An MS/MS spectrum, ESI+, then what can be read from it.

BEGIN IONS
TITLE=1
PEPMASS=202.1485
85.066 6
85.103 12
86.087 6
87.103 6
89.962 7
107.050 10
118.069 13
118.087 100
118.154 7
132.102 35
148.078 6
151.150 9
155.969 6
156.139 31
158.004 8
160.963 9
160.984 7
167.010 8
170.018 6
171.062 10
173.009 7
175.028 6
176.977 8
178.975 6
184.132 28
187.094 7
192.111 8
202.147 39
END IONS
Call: Formula: undetermined. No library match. Retention time: 3.1 min.

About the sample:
Source: Homo sapiens
Acquired on: impact
This injection: time: day 18; material: feces; method: C18 reverse phase, ESI positive, Maxis Impact HD; extract: ethanol-water (9:1); clinical group: healthy
Study: Malawi Legume Study
